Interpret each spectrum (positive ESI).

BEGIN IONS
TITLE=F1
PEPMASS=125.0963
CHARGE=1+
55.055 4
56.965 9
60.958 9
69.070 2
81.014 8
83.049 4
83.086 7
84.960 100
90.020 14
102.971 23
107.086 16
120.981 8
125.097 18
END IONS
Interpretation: C8H13O+; most likely C8H12O as [M+H]+. No structure assigned. Some main peaks are unassigned, so the spectrum may be mixed. RT = 8.8 min

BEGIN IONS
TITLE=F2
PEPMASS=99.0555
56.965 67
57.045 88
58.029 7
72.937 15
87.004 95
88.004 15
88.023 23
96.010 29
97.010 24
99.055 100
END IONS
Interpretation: Best ion formula, uncertain: C4H7N2O+. The call may need more than this one scan. RT = 8.8 min

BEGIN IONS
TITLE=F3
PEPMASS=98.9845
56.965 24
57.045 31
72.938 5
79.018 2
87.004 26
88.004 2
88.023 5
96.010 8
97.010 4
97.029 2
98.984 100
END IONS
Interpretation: Best ion formula, uncertain: C2H4KO2+. The call may need more than this one scan. RT = 8.8 min

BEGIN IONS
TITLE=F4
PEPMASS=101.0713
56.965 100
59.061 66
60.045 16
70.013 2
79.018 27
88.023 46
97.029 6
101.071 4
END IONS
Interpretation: Best ion formula, uncertain: C4H9N2O+. Another ion of the same compound would help confirm this. Some main peaks are unassigned, so the spectrum may be mixed. RT = 8.9 min

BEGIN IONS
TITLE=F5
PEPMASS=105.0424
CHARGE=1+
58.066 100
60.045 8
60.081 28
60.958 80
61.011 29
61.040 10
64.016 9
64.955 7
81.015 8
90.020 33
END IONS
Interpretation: Best ion formula, uncertain: C4H6N2Na+. Another ion of the same compound would help confirm this. Some main peaks are unassigned, so the spectrum may be mixed. RT = 8.9 min

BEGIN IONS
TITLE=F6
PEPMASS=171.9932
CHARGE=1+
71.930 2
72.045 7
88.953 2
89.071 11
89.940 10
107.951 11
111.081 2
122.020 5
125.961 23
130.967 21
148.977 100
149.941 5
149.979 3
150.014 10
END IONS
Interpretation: Likely inorganic or metal-containing ion. RT = 8.9 min

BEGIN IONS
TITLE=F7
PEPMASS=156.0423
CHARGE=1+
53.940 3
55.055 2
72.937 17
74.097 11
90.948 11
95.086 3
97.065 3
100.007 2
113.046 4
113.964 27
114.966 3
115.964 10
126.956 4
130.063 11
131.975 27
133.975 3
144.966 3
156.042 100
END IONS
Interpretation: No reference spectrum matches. No formula scored well. RT = 8.9 min

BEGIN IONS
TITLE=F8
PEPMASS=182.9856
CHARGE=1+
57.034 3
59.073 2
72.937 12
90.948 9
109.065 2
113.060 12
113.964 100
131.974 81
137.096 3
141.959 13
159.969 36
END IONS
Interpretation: Likely inorganic or metal-containing ion. RT = 9.0 min

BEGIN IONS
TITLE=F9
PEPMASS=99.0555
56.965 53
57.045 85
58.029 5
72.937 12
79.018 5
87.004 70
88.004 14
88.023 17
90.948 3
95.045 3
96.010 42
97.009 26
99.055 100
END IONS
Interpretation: Best ion formula, uncertain: C4H7N2O+. The call may need more than this one scan. RT = 9.0 min

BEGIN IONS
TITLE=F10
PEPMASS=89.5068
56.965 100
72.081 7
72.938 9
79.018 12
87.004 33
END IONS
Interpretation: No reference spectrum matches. No formula scored well. RT = 9.0 min

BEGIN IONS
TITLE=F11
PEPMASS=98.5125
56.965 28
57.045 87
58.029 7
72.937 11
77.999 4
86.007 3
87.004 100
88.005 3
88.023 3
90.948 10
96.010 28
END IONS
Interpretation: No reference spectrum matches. No formula scored well. RT = 9.0 min

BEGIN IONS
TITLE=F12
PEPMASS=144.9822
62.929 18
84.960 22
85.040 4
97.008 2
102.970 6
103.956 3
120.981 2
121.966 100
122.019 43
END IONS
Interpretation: Likely inorganic or metal-containing ion. RT = 9.0 min

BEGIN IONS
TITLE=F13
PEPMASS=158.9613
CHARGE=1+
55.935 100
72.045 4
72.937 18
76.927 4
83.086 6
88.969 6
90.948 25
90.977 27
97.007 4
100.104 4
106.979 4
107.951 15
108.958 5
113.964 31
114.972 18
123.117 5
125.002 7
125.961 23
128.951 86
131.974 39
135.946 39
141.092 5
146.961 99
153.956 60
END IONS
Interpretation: Likely inorganic or metal-containing ion. RT = 9.0 min

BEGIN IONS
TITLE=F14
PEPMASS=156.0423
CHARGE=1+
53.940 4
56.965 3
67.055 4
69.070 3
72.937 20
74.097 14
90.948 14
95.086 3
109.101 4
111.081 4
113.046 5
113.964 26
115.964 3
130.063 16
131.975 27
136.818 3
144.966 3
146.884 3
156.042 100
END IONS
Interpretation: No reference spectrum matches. No formula scored well. RT = 9.1 min

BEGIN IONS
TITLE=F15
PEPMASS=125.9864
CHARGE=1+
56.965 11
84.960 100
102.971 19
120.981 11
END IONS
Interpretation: Reads as calcium adduct ion (CaC3H4NO2+). RT = 9.1 min

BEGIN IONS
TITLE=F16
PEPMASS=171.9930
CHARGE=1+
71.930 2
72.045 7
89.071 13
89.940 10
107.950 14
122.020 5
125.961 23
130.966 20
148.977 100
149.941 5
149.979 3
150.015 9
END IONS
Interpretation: Likely inorganic or metal-containing ion. RT = 9.1 min

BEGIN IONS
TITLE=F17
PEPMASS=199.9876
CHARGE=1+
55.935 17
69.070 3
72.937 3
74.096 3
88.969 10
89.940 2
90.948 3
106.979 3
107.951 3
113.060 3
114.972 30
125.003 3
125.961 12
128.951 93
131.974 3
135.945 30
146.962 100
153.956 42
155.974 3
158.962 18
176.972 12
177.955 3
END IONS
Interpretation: Likely inorganic or metal-containing ion. RT = 9.1 min

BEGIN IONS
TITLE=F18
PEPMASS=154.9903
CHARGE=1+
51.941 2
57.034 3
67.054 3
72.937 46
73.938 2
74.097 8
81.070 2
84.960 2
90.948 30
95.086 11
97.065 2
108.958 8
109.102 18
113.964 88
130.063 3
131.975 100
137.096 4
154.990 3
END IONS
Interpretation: Likely inorganic or metal-containing ion. RT = 9.2 min

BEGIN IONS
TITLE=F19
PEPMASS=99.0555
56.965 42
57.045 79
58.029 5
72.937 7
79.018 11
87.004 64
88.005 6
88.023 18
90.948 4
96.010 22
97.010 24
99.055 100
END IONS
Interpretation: Best ion formula, uncertain: C4H7N2O+. The call may need more than this one scan. RT = 9.2 min

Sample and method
Sample: method: positive mode, data-dependent MS2, Q Exactive; run type: pooled QC
Title: Metabolomics Workbench ST000288 - GNPS - Metabolomic profiling of AML Cell Lines
Keywords: Metabolomics Workbench, ST000288, In vitro study
